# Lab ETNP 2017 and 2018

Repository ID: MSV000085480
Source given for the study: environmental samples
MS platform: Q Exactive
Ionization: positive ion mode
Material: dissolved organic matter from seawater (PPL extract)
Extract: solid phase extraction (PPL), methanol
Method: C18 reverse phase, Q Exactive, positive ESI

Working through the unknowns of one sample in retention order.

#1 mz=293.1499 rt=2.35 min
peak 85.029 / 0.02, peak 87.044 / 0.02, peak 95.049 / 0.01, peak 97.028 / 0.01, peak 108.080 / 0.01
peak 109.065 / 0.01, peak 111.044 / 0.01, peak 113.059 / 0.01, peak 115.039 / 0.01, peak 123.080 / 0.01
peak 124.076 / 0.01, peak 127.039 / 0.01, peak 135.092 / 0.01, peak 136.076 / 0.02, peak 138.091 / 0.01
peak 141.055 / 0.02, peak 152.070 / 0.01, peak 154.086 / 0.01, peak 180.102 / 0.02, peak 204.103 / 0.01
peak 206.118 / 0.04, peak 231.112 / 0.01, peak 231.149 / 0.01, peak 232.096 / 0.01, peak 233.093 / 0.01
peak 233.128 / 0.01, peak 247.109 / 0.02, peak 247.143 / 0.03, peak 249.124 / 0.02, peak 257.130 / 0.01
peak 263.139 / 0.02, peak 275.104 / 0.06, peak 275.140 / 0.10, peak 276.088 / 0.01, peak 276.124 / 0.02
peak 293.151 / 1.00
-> Tentative composition C15H21N2O4+. (p = 0.75).
Annotated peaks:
- 293.151 C15H21N2O4+ (precursor)
- 275.140 C15H19N2O3+ loss of H2O
- 263.139 C14H19N2O3+ loss of CH2O
- 249.124 C13H17N2O3+ loss of C2H4O
- 233.128 C13H17N2O2+ loss of C2H4O2
- 233.093 C12H13N2O3+ loss of C3H8O
- 232.096 C13H14NO3+ loss of C2H7NO
- 231.149 C14H19N2O+ loss of CH2O3
- 231.112 C13H15N2O2+ loss of C2H6O2
- 206.118 C12H16NO2+ loss of C3H5NO2
- 204.103 C12H14NO2+ loss of C3H7NO2
- 180.102 C10H14NO2+ loss of C5H7NO2
- 154.086 C8H12NO2+ loss of C7H9NO2
- 152.070 C8H10NO2+ loss of C7H11NO2
- 141.055 C7H9O3+ loss of C8H12N2O
- 138.091 C8H12NO+ loss of C7H9NO3
- 136.076 C8H10NO+ loss of C7H11NO3
- 135.092 C8H11N2+ loss of C7H10O4
- 127.039 C6H7O3+ loss of C9H14N2O
- 124.076 C7H10NO+ loss of C8H11NO3
- 123.080 C8H11O+ loss of C7H10N2O3
- 115.039 C5H7O3+ loss of C10H14N2O
- 113.059 C6H9O2+ loss of C9H12N2O2
- 111.044 C6H7O2+ loss of C9H14N2O2
- 109.065 C7H9O+ loss of C8H12N2O3
- 108.080 C7H10N+ loss of C8H11NO4
- 97.028 C5H5O2+ loss of C10H16N2O2
- 95.049 C6H7O+ loss of C9H14N2O3
- 87.044 C4H7O2+
- 85.029 C4H5O2+

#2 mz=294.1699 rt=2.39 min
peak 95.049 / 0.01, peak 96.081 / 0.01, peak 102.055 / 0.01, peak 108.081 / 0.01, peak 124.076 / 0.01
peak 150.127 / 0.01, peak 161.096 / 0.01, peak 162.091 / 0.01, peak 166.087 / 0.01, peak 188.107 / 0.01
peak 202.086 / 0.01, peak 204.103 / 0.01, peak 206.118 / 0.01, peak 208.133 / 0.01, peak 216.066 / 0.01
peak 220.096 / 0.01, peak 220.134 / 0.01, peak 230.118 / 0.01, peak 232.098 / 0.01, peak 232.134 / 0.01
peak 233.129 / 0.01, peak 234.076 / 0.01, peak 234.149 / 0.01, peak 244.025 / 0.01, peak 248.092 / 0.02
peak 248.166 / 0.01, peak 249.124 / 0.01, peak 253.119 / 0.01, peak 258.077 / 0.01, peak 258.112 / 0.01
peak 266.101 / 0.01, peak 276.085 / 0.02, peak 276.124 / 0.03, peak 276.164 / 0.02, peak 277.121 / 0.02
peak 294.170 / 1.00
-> Tentative composition C16H24NO4+.

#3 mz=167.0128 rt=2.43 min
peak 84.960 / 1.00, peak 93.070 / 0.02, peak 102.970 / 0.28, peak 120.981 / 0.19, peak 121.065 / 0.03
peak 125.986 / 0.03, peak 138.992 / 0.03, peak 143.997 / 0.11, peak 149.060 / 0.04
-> Reads as inorganic or metal-containing ion. (p = 0.80)

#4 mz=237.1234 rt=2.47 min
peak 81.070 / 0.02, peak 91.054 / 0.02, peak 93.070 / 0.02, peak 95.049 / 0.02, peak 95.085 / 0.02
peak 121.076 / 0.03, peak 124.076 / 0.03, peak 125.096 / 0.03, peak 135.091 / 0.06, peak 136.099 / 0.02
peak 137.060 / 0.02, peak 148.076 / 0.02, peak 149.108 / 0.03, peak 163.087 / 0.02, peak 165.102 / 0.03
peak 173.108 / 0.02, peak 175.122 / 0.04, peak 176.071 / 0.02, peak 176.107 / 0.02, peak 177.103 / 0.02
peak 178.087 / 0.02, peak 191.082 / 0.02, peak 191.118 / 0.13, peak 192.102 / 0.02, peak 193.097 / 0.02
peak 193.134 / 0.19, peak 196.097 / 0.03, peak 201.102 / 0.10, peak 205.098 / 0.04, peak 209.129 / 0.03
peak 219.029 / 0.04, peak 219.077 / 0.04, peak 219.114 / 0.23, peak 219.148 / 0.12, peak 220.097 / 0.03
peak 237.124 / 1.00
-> Ion C12H17N2O3+, likely [M+H]+ of C12H16N2O3; structure open. (p = 0.83).
Annotated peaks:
- 237.124 C12H17N2O3+ (precursor)
- 220.097 C12H14NO3+ loss of NH3
- 219.114 C12H15N2O2+ loss of H2O
- 209.129 C11H17N2O2+ loss of CO
- 205.098 C11H13N2O2+ loss of CH4O
- 201.102 C12H13N2O+ loss of 2 H2O
- 196.097 C10H14NO3+ loss of C2H3N
- 193.134 C11H17N2O+ loss of CO2
- 193.097 C10H13N2O2+ loss of C2H4O
- 192.102 C11H14NO2+ loss of CH3NO
- 191.118 C11H15N2O+ loss of CH2O2
- 191.082 C10H11N2O2+ loss of C2H6O
- 178.087 C10H12NO2+ loss of C2H5NO
- 177.103 C10H13N2O+ loss of C2H4O2
- 176.107 C11H14NO+ loss of CH3NO2
- 176.071 C10H10NO2+ loss of C2H7NO
- 175.122 C11H15N2+ loss of CH2O3
- 173.108 C11H13N2+ loss of CH2O2 + H2O
- 165.102 C9H13N2O+ loss of C3H4O2
- 163.087 C9H11N2O+ loss of C3H6O2
- 149.108 C9H13N2+ loss of C3H4O3
- 148.076 C9H10NO+ loss of C3H7NO2
- 137.060 C8H9O2+ loss of C4H8N2O
- 135.091 C8H11N2+ loss of C4H6O3
- 125.096 C8H13O+ loss of C4H4N2O2
- 124.076 C7H10NO+ loss of C5H7NO2
- 121.076 C7H9N2+ loss of C5H8O3
- 95.085 C7H11+ loss of C5H6N2O3
- 95.049 C6H7O+ loss of C6H10N2O2
- 93.070 C7H9+ loss of C5H8N2O3
- 91.054 C7H7+ loss of C5H10N2O3
- 81.070 C6H9+ loss of C6H8N2O3

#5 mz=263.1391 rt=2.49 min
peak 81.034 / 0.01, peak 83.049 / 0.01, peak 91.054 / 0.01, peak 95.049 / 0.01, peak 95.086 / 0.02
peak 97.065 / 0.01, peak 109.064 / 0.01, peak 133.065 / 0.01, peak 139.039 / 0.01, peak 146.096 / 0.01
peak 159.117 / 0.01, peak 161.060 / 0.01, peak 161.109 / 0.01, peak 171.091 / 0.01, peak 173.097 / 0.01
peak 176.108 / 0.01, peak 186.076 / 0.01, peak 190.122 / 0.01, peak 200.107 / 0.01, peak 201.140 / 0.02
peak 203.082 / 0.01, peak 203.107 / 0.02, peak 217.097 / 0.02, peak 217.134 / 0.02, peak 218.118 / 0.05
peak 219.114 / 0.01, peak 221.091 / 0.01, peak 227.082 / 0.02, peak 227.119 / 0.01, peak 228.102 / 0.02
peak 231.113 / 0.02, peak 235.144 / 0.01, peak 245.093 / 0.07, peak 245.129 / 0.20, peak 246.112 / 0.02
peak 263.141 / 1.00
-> Mass differences fit NH3 to 246.112, H2O to 245.129, CH3NO to 218.118, CH2O2 to 217.134. Low-mass fragments fit 97.065 C6H9O+, 95.086 C7H11+. Formula: undetermined. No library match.

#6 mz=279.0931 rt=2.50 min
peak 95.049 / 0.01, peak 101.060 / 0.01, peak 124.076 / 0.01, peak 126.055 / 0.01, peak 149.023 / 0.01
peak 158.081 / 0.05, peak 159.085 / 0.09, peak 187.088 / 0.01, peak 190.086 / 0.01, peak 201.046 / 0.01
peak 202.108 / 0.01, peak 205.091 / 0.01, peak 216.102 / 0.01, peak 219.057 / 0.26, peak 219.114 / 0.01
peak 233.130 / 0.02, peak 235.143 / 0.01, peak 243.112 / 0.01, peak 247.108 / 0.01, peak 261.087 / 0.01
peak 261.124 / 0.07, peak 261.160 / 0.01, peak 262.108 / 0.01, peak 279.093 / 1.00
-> Tentative composition C18H16OP+.

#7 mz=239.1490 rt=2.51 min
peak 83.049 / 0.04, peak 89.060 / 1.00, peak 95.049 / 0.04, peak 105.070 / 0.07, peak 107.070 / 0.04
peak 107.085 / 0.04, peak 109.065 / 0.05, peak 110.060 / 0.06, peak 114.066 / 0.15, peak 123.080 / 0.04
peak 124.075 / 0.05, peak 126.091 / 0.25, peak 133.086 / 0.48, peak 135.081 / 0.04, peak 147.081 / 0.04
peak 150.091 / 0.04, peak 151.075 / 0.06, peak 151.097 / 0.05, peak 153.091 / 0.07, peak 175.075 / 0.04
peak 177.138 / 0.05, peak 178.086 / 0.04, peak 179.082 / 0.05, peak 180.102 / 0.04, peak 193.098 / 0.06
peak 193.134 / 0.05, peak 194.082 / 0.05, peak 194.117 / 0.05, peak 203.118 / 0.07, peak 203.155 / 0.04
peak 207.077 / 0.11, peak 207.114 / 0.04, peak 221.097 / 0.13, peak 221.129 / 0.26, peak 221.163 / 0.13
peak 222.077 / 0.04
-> Low-mass fragments fit 133.086 C6H13O3+, 126.091 C7H12NO+, 114.066 C4H8N3O+, 110.060 C6H8NO+, 89.060 C4H9O2+. Commonly read as 133.086 (polyethylene glycol unit), 89.060 (polyethylene glycol unit), though other structures fit. Formula: undetermined. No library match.

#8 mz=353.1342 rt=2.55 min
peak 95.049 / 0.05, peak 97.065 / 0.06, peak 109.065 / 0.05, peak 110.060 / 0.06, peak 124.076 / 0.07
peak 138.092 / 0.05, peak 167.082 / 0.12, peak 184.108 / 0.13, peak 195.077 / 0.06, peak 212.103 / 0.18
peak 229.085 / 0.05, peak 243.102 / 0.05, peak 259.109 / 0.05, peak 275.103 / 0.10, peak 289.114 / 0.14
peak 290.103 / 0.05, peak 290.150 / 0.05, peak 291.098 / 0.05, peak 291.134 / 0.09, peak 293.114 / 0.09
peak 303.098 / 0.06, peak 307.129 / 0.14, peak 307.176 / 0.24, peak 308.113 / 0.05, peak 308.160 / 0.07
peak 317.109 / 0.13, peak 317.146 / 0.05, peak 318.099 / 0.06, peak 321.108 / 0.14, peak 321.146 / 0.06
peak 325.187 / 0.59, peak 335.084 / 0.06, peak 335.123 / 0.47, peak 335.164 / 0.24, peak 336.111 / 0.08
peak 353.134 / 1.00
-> Composition C16H21N2O7+; not identified further. This scan alone may not settle the call. (p = 0.94).
Annotated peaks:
- 353.134 C16H21N2O7+ (precursor)
- 335.123 C16H19N2O6+ loss of H2O
- 321.108 C15H17N2O6+ loss of CH4O
- 308.113 C15H18NO6+ loss of CH3NO
- 307.129 C15H19N2O5+ loss of CH2O2
- 303.098 C15H15N2O5+ loss of CH6O2
- 293.114 C14H17N2O5+ loss of C2H4O2
- 291.134 C15H19N2O4+ loss of CH2O3
- 291.098 C14H15N2O5+ loss of C2H6O2
- 290.103 C15H16NO5+ loss of CH5NO2
- 275.103 C14H15N2O4+ loss of C2H6O3
- 259.109 C14H15N2O3+ loss of C2H6O4
- 243.102 C15H15O3+ loss of CH6N2O4
- 229.085 C14H13O3+ loss of C2H8N2O4
- 212.103 C11H16O4+•
- 195.077 C9H11N2O3+ loss of C7H10O4
- 167.082 C8H11N2O2+ loss of C8H10O5
- 138.092 C8H12NO+
- 124.076 C7H10NO+
- 110.060 C6H8NO+
- 109.065 C7H9O+
- 97.065 C6H9O+
- 95.049 C6H7O+

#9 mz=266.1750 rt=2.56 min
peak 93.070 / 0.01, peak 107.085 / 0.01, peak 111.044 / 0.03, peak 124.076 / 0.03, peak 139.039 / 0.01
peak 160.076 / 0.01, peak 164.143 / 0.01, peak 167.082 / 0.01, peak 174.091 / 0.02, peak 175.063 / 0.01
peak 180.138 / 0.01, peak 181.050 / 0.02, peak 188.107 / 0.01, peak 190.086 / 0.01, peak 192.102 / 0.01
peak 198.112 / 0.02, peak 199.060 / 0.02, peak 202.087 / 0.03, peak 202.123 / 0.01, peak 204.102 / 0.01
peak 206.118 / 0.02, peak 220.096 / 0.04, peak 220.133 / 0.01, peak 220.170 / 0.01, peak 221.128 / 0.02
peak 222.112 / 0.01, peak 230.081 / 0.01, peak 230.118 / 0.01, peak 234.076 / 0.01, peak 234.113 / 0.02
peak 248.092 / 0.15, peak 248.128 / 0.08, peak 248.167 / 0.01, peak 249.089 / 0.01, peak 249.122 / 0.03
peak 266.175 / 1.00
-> Composition C15H24NO3+; not identified further.

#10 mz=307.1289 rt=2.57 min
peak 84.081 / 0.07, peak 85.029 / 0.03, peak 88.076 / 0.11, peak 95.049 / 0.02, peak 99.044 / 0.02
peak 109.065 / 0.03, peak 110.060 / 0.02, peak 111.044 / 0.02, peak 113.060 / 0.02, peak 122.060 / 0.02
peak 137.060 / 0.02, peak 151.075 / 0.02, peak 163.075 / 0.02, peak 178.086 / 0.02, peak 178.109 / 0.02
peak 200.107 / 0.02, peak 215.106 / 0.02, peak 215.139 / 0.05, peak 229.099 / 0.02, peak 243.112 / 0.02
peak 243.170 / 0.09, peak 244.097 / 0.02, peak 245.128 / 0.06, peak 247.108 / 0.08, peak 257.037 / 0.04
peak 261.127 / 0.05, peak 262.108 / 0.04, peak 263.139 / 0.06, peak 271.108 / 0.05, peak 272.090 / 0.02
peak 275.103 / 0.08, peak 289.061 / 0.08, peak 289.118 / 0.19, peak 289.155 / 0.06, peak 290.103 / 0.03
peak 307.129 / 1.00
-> Ion C15H19N2O5+, likely [M+H]+ of C15H18N2O5; structure open. (p = 0.80).
Annotated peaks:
- 307.129 C15H19N2O5+ (precursor)
- 290.103 C15H16NO5+ loss of NH3
- 289.118 C15H17N2O4+ loss of H2O
- 275.103 C14H15N2O4+ loss of CH4O
- 271.108 C15H15N2O3+ loss of 2 H2O
- 263.139 C14H19N2O3+ loss of CO2
- 262.108 C14H16NO4+ loss of CH3NO
- 247.108 C13H15N2O3+ loss of C2H4O2
- 245.128 C14H17N2O2+ loss of CH2O3
- 244.097 C14H14NO3+ loss of CH5NO2
- 243.112 C14H15N2O2+ loss of CH2O2 + H2O
- 215.106 C14H15O2+ loss of CH4N2O3
- 200.107 C13H14NO+ loss of C2H5NO4
- 178.086 C10H12NO2+ loss of C5H7NO3
- 163.075 C10H11O2+ loss of C5H8N2O3
- 151.075 C9H11O2+ loss of C6H8N2O3
- 137.060 C8H9O2+ loss of C7H10N2O3
- 122.060 C7H8NO+ loss of C8H11NO4
- 113.060 C6H9O2+ loss of C9H10N2O3
- 111.044 C6H7O2+ loss of C9H12N2O3
- 110.060 C6H8NO+ loss of C9H11NO4
- 109.065 C7H9O+ loss of C8H10N2O4
- 99.044 C5H7O2+
- 95.049 C6H7O+
- 88.076 C4H10NO+
- 85.029 C4H5O2+
- 84.081 C5H10N+

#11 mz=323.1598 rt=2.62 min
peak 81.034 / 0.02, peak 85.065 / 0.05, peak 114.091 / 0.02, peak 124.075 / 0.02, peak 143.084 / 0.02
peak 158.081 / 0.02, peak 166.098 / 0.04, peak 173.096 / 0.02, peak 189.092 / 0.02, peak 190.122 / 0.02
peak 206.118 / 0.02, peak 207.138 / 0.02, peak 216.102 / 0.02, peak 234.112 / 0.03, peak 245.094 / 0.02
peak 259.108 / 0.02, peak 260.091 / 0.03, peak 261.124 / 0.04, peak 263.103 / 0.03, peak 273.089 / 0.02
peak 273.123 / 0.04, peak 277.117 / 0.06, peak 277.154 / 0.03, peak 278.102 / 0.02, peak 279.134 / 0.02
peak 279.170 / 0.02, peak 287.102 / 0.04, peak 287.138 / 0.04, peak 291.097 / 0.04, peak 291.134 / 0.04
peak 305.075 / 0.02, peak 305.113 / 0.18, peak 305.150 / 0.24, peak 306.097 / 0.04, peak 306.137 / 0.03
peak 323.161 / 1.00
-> Tentative composition C16H23N2O5+. This scan alone may not settle the call. (p = 0.82).
Annotated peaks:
- 323.161 C16H23N2O5+ (precursor)
- 305.150 C16H21N2O4+ loss of H2O
- 291.134 C15H19N2O4+ loss of CH4O
- 279.170 C15H23N2O3+ loss of CO2
- 279.134 C14H19N2O4+ loss of C2H4O
- 278.102 C14H16NO5+ loss of C2H7N
- 277.154 C15H21N2O3+ loss of CH2O2
- 273.123 C15H17N2O3+ loss of CH6O2
- 263.103 C13H15N2O4+ loss of C3H8O
- 261.124 C14H17N2O3+ loss of C2H6O2
- 260.091 C14H14NO4+ loss of C2H9NO
- 259.108 C14H15N2O3+ loss of C2H8O2
- 234.112 C13H16NO3+ loss of C3H7NO2
- 216.102 C13H14NO2+ loss of C3H9NO3
- 207.138 C13H19O2+ loss of C3H4N2O3
- 206.118 C12H16NO2+ loss of C4H7NO3
- 190.122 C12H16NO+ loss of C4H7NO4
- 173.096 C12H13O+ loss of C4H10N2O4
- 158.081 C7H12NO3+ loss of C9H11NO2
- 124.075 C7H10NO+ loss of C9H13NO4
- 114.091 C6H12NO+
- 85.065 C5H9O+
- 81.034 C5H5O+

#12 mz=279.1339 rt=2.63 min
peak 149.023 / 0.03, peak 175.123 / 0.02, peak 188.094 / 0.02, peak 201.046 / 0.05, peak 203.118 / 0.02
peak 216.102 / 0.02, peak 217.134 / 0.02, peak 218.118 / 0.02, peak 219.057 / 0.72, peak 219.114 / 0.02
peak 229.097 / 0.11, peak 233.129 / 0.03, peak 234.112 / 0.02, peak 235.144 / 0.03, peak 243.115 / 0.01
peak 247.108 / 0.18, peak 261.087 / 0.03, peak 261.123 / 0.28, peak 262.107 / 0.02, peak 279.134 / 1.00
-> Tentative composition C14H19N2O4+. This scan alone may not settle the call.

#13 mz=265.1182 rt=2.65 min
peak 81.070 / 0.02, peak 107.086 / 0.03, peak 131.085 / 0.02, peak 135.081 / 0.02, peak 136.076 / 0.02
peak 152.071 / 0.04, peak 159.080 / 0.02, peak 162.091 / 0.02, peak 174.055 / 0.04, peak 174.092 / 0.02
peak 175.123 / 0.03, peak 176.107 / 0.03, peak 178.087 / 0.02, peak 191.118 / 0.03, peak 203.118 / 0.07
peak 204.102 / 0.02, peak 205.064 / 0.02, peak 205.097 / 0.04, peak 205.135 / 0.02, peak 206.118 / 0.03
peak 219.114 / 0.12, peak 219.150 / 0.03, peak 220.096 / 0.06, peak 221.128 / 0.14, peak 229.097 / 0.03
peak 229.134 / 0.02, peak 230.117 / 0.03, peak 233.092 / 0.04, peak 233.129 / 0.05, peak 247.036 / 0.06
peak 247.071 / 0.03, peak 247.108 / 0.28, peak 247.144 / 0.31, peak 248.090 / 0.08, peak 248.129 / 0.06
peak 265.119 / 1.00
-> Composition C13H17N2O4+; not identified further. (p = 0.99).
Annotated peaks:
- 265.119 C13H17N2O4+ (precursor)
- 247.108 C13H15N2O3+ loss of H2O
- 233.092 C12H13N2O3+ loss of CH4O
- 229.097 C13H13N2O2+ loss of 2 H2O
- 221.128 C12H17N2O2+ loss of CO2
- 220.096 C12H14NO3+ loss of CH3NO
- 206.118 C12H16NO2+ loss of CHNO2
- 205.097 C11H13N2O2+ loss of C2H4O2
- 204.102 C12H14NO2+ loss of CH3NO2
- 203.118 C12H15N2O+ loss of CH2O3
- 191.118 C11H15N2O+ loss of C2H2O3
- 178.087 C10H12NO2+ loss of C3H5NO2
- 176.107 C11H14NO+ loss of C2H3NO3
- 175.123 C11H15N2+ loss of C2H2O4
- 174.092 C11H12NO+ loss of C2H5NO3
- 174.055 C10H8NO2+ loss of C3H9NO2
- 162.091 C10H12NO+ loss of C3H5NO3
- 159.080 C11H11O+ loss of C2H6N2O3
- 152.071 C8H10NO2+ loss of C5H7NO2
- 136.076 C8H10NO+ loss of C5H7NO3
- 135.081 C9H11O+ loss of C4H6N2O3
- 131.085 C10H11+ loss of C3H6N2O4
- 107.086 C8H11+ loss of C5H6N2O4
- 81.070 C6H9+ loss of C7H8N2O4

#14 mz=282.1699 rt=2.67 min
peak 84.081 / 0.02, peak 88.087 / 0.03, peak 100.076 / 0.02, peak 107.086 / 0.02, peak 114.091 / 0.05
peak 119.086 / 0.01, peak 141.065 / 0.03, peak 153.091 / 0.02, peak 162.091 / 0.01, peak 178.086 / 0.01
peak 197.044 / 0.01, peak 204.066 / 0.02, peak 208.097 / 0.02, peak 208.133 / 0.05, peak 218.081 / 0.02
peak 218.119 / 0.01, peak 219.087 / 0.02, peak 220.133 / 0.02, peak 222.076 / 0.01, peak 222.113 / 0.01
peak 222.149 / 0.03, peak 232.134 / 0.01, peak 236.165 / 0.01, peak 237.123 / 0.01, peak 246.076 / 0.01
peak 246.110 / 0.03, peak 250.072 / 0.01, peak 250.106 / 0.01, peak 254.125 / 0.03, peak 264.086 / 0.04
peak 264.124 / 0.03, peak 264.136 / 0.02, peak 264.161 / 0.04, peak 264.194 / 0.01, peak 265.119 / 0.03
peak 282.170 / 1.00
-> Ion C15H24NO4+, likely [M+H]+ of C15H23NO4; structure open.

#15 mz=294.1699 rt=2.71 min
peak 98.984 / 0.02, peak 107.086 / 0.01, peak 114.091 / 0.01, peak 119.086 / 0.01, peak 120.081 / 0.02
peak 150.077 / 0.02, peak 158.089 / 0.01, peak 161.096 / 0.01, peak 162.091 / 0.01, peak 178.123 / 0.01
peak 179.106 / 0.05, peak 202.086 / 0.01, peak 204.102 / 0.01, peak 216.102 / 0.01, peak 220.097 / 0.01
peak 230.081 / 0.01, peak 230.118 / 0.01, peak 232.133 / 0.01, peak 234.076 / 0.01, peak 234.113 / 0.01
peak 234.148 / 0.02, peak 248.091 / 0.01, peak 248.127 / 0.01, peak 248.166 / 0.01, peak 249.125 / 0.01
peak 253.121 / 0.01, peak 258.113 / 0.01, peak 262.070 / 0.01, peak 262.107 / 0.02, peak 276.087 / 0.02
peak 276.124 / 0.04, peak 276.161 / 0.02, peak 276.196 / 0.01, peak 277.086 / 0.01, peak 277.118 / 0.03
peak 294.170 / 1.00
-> Tentative composition C16H24NO4+. This scan alone may not settle the call.

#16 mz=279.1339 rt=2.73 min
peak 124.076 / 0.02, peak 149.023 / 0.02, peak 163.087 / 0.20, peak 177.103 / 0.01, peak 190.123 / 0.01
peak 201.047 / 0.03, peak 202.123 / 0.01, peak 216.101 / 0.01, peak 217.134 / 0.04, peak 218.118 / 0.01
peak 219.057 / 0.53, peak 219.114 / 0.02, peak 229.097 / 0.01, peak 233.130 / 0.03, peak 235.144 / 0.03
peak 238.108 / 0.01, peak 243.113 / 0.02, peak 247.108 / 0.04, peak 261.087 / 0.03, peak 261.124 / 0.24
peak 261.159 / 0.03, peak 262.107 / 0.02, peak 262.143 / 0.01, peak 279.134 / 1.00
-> Composition C14H19N2O4+; not identified further. This scan alone may not settle the call.
